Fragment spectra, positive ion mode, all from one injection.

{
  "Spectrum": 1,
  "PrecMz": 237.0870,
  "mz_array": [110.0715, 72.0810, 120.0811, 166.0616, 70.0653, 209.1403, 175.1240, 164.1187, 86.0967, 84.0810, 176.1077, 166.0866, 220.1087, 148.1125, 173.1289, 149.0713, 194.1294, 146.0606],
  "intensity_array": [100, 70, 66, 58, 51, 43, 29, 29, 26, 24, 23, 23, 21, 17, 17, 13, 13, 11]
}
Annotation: The ion is C11H13N2O4+. This scan alone may not settle the call. CE 30.

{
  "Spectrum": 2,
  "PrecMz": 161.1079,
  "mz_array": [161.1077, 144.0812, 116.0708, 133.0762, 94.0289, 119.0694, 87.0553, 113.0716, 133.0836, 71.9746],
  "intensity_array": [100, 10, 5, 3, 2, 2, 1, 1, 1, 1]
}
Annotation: C10H13N2+; most likely C10H12N2 as [M+H]+. No structure assigned. CE 20.

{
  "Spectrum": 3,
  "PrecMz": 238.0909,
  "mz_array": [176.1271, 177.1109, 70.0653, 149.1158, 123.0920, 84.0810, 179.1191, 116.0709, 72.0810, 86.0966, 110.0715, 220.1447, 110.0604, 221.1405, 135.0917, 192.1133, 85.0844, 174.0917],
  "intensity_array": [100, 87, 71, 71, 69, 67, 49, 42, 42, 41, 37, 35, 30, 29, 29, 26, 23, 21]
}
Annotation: By mass alone: 116.0709 C5H10NO2+, 110.0715 C5H8N3+, 110.0604 C6H8NO+, 86.0966 C5H12N+, 84.0810 C5H10N+, 72.0810 C4H10N+, 70.0653 C4H8N+. Commonly read as 110.0715 (histidine immonium), 86.0966 (leucine or isoleucine immonium), 84.0810 (lysine or pipecolate immonium), though other structures fit. CE 30.

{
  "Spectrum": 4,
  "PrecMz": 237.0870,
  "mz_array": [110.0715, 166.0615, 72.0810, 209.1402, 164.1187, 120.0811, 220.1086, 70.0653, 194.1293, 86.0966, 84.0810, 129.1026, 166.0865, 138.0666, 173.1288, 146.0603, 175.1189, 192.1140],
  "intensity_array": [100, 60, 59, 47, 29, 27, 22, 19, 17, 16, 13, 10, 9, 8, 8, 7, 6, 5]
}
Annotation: The ion is C11H13N2O4+. This scan alone may not settle the call. CE 30.

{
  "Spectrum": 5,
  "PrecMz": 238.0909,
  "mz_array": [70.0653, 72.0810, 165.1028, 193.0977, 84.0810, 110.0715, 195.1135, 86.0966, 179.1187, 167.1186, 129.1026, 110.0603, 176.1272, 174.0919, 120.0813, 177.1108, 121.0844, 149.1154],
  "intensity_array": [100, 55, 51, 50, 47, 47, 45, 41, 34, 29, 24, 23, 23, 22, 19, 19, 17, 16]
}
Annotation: Tentative composition C11H13N2O4+. The selected precursor is its M+1 isotope peak. CE 30.

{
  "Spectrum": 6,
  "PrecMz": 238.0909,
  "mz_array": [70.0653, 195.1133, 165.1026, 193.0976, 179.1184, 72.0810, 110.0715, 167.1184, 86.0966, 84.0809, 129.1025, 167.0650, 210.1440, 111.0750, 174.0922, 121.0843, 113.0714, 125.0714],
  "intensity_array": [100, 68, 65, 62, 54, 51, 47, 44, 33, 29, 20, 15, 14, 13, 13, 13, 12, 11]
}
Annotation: By mass alone: 113.0714 C5H9N2O+, 110.0715 C5H8N3+, 86.0966 C5H12N+, 84.0809 C5H10N+, 72.0810 C4H10N+, 70.0653 C4H8N+. Commonly read as 110.0715 (histidine immonium), 86.0966 (leucine or isoleucine immonium), 84.0809 (lysine or pipecolate immonium), though other structures fit. CE 30.

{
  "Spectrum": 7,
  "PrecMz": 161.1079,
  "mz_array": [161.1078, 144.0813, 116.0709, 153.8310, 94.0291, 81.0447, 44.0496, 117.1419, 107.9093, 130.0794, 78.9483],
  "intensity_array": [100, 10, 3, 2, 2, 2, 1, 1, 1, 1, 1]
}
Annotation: C10H13N2+; most likely C10H12N2 as [M+H]+. No structure assigned. (p = 0.83). CE 20.
Ranked candidates for C10H12N2 [M+H]+: Tryptamine, NCCc1c[nH]c2ccccc12, p=16% | Anatabine, C1=CCC(c2cccnc2)NC1, p=7% | (2-methyl-3H-indol-5-yl)methanamine, CC1=Nc2ccc(CN)cc2C1, p=4% | other, p=73%
Peak formulas, by exact mass: 44.0496 C2H6N+ (C8H7N lost) | 81.0447 C4H5N2+ (C6H8 lost) | 144.0813 C10H10N+ (NH3 lost) | 161.1078 C10H13N2+ (precursor)

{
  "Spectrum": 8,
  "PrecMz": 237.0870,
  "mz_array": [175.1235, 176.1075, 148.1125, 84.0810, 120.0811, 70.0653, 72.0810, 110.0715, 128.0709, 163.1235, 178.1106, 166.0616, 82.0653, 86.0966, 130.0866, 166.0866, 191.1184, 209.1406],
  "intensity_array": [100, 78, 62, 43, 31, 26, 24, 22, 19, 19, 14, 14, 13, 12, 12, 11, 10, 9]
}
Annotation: The ion is C11H13N2O4+. This scan alone may not settle the call. CE 30.

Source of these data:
Sample origin: Bacteroides uniformis
Instrument: Thermo Orbitrap Exploris 480
Strain: strain A6
Material: culture supernatant
Medium: tryptic soy broth
Run details: condition: MECFS; chromatography: Reversed phase; CORTECS UPLC T3 (50 x 2.1mm, 1.6um); sample source: Human gut bacteria
Dataset: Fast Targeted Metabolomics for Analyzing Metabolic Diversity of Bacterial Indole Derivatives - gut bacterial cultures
